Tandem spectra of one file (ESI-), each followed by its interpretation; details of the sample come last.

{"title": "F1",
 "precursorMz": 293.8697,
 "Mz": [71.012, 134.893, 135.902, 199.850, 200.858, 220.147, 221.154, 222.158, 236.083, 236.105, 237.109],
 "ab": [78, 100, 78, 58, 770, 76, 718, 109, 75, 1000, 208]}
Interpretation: Likely inorganic or metal-containing ion. The spectrum may be mixed. RT 252 s. Collision energy 21.5.

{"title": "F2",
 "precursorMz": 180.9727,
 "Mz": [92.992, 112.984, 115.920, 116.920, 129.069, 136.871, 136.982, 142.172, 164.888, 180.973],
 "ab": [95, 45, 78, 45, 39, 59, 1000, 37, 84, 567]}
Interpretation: Likely inorganic or metal-containing ion. RT 253 s. Collision energy 21.5.

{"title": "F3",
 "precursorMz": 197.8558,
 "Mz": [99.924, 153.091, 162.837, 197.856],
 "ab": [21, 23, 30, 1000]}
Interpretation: Likely inorganic or metal-containing ion. This scan alone may not settle the call. RT 253 s. Collision energy 21.5.

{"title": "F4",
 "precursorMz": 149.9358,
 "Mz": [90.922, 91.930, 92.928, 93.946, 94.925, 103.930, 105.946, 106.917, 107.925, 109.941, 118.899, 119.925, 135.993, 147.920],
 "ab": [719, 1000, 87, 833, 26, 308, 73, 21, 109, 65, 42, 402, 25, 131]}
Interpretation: Likely inorganic or metal-containing ion. RT 253 s. Collision energy 21.5.

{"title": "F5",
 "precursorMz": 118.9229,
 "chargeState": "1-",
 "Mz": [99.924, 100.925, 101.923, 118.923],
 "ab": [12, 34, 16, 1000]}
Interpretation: Likely inorganic or metal-containing ion. RT 253 s. Collision energy 21.5.

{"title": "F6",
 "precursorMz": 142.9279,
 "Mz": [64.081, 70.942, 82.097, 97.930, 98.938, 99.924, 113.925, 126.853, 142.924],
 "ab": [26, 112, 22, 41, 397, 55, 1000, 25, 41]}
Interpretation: Likely inorganic or metal-containing ion. This scan alone may not settle the call. RT 253 s. Collision energy 21.5.

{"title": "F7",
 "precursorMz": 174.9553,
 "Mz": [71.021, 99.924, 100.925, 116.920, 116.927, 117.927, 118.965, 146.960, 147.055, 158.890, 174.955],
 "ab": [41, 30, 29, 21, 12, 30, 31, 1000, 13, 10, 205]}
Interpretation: Likely inorganic or metal-containing ion. RT 254 s. Collision energy 21.5.

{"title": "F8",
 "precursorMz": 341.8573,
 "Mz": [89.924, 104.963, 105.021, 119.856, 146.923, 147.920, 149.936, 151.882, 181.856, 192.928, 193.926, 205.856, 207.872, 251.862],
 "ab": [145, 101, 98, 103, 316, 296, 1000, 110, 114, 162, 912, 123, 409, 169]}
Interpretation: Likely inorganic or metal-containing ion. RT 254 s. Collision energy 21.5.

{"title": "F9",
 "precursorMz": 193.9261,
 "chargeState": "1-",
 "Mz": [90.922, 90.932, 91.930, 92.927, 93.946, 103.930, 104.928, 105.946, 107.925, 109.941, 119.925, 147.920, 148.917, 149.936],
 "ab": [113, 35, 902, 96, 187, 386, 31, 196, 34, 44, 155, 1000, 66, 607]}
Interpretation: Likely inorganic or metal-containing ion. RT 255 s. Collision energy 21.5.

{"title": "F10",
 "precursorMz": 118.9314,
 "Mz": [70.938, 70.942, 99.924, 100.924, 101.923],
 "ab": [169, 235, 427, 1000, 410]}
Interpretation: Likely inorganic or metal-containing ion. The spectrum may be mixed. RT 256 s. Collision energy 21.5.

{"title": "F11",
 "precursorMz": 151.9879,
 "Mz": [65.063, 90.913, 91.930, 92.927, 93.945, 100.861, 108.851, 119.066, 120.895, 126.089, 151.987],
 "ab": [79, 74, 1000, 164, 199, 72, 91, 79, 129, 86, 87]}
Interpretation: Likely inorganic or metal-containing ion. RT 256 s. Collision energy 21.5.

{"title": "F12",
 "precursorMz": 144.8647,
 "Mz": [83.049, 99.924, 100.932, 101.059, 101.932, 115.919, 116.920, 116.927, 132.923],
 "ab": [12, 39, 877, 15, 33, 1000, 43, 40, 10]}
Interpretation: Likely inorganic or metal-containing ion. The spectrum may be mixed. RT 256 s. Collision energy 21.5.

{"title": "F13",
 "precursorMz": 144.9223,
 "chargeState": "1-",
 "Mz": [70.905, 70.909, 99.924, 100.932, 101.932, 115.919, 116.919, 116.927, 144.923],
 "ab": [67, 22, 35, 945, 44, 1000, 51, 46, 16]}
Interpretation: Likely inorganic or metal-containing ion. RT 256 s. Collision energy 21.5.

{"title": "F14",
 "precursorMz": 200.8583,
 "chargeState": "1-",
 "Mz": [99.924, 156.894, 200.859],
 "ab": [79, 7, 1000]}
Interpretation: Likely inorganic or metal-containing ion. This scan alone may not settle the call. RT 257 s. Collision energy 21.5.

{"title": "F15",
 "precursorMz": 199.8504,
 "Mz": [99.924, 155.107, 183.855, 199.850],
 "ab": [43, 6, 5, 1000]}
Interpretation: Likely inorganic or metal-containing ion. This scan alone may not settle the call. RT 257 s. Collision energy 21.5.

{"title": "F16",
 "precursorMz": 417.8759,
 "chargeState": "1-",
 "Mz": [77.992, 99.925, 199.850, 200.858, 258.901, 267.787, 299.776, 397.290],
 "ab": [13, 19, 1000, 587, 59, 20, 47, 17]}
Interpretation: Likely inorganic or metal-containing ion. RT 257 s. Collision energy 21.5.

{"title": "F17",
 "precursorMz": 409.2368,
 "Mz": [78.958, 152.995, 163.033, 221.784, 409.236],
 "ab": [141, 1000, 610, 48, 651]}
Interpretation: A weak lead: LPA 16:0, C19H39O7P, [M-H]-. This scan alone may not settle the call. RT 257 s. Collision energy 21.5.
Assigned peaks: 152.995: C3H6O5P- | 409.236: C19H38O7P- precursor

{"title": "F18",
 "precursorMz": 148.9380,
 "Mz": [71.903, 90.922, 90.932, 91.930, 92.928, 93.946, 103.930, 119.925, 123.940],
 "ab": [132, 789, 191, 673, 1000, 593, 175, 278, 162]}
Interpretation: Likely inorganic or metal-containing ion. The spectrum may be mixed. RT 257 s. Collision energy 21.5.

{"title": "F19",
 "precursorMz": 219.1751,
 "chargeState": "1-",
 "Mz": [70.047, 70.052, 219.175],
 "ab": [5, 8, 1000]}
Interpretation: Best ion formula, uncertain: C15H23O-. This scan alone may not settle the call. RT 258 s. Collision energy 21.5.

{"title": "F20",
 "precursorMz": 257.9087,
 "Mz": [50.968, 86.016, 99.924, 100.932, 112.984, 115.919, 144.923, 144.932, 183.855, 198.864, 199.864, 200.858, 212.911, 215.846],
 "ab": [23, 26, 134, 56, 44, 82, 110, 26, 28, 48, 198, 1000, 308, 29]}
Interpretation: Likely inorganic or metal-containing ion. RT 258 s. Collision energy 21.5.

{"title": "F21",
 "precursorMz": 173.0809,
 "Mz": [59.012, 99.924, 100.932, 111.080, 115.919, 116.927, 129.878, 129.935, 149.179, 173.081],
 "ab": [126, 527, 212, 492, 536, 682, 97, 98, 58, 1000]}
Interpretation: Likely inorganic or metal-containing ion. RT 259 s. Collision energy 21.5.

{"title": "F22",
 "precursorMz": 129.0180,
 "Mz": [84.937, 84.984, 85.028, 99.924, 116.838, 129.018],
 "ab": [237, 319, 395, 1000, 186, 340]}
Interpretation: Likely inorganic or metal-containing ion. The spectrum may be mixed. RT 259 s. Collision energy 21.5.

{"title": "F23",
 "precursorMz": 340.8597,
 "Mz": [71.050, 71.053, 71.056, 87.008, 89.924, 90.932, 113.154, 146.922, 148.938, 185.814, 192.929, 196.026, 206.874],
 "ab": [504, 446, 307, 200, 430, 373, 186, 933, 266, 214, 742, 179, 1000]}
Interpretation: Likely inorganic or metal-containing ion. RT 259 s. Collision energy 21.5.

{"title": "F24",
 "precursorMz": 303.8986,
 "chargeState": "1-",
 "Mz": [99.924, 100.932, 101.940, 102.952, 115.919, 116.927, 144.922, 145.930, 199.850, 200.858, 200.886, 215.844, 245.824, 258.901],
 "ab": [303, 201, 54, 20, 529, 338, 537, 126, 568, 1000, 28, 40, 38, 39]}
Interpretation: Likely inorganic or metal-containing ion. RT 259 s. Collision energy 21.5.

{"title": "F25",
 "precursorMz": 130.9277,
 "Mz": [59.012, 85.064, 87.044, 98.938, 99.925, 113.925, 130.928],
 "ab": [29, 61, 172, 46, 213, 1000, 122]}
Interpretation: Likely inorganic or metal-containing ion. RT 260 s. Collision energy 21.5.

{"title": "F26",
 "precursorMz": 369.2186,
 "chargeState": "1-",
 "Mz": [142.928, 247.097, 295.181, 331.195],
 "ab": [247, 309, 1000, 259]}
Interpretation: Best ion formula, uncertain: C22H29N2O3-. RT 260 s. Collision energy 21.5.
Assigned peaks: 295.181: C19H23N2O- loss of C3H6O2

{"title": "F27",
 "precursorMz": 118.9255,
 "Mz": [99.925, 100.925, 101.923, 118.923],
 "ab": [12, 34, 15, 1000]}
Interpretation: Likely inorganic or metal-containing ion. RT 260 s. Collision energy 21.5.

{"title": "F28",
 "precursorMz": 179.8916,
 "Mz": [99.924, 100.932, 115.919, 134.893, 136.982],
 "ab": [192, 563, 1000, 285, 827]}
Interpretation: Likely inorganic or metal-containing ion. RT 260 s. Collision energy 21.5.

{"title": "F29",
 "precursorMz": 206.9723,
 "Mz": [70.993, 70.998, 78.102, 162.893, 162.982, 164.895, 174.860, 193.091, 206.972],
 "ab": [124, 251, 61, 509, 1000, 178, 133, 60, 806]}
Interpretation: Likely inorganic or metal-containing ion. RT 261 s. Collision energy 21.5.

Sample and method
Species: Solanum lycopersicum
Mass spectrometer: Thermo Q Exactive Plus Orbitrap
Study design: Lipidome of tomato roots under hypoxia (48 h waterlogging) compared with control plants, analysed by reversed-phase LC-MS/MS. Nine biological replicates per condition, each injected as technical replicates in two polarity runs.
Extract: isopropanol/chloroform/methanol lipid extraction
Strain: Moneymaker
Method: C30 reversed phase, negative mode
Treatment: control (no waterlogging)
Material: roots
Data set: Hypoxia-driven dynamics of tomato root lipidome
